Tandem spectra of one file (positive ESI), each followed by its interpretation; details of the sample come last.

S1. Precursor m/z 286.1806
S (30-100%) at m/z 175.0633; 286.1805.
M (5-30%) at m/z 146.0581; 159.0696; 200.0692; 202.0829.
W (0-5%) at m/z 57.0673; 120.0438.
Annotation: Likely formula C18H23NO2 ([M+H]+, ion C18H24NO2+). Likely class: Quinolines and derivatives. A better scan would help confirm this. tR 7.5 min.
Possible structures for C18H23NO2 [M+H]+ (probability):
  1-hydroxy-2-(non-1-en-1-yl)quinolin-4-one, CCCCCCCC=Cc1cc(=O)c2ccccc2n1O: 0.28
  CCCCCCCC=Cc1[nH]c2ccccc2c(=O)c1O (in silico): 0.10
  none of these: 0.62
Annotated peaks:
  286.1805 C18H24NO2+ (precursor)
  175.0633 C10H9NO2+•
  120.0438 C7H6NO+

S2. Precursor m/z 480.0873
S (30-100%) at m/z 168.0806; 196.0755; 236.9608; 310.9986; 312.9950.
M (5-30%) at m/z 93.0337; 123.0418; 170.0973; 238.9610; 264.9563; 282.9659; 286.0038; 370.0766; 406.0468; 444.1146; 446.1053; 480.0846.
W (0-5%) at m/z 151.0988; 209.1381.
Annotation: Tentatively CCOC(=O)c1cc(NC(=O)N(c2ccccc2)c2ccccc2)c2c(Cl)cc(Cl)cc2n1 (C25H19Cl2N3O3, [M+H]+). Likely class: Quinolines and derivatives. tR 7.6 min.
Possible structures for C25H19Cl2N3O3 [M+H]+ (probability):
  CCOC(=O)c1cc(NC(=O)N(c2ccccc2)c2ccccc2)c2c(Cl)cc(Cl)cc2n1: 0.61
  none of these: 0.39
Annotated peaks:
  480.0846 C25H20Cl2N3O3+ (precursor)
  370.0766 C21H18Cl2NO+
  310.9986 C13H9Cl2N2O3+
  286.0038 C12H10Cl2NO3+
  282.9659 C11H5Cl2N2O3+
  196.0755 C13H10NO+
  168.0806 C12H10N+
  93.0337 C6H5O+

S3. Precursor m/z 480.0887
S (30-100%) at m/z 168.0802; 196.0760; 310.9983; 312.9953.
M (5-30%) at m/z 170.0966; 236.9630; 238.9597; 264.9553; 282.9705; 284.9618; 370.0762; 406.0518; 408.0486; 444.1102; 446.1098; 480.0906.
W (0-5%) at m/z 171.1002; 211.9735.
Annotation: Tentatively CCOC(=O)c1cc(NC(=O)N(c2ccccc2)c2ccccc2)c2c(Cl)cc(Cl)cc2n1 (C25H19Cl2N3O3, [M+H]+). Likely class: Quinolines and derivatives. tR 7.6 min.
Possible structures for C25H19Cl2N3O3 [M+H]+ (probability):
  CCOC(=O)c1cc(NC(=O)N(c2ccccc2)c2ccccc2)c2c(Cl)cc(Cl)cc2n1: 0.61
  none of these: 0.39
Annotated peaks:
  480.0906 C25H20Cl2N3O3+ (precursor)
  444.1102 C25H19ClN3O3+ loss of HCl
  370.0762 C21H18Cl2NO+
  310.9983 C13H9Cl2N2O3+
  196.0760 C13H10NO+
  170.0966 C12H12N+
  168.0802 C12H10N+

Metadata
Organism: Pseudomonas aeruginosa
Mass spectrometer: impact HD
Run details: time: 48 h; medium: dialyzed bovine submaxillary mucin SCFM2 artificial sputum medium; extract: ethyl acetate:methanol 1:1; origin: laboratory strain; strain: PAO1
Data set: Pseudomonas aeruginosa Strains in dBSM SCFM2
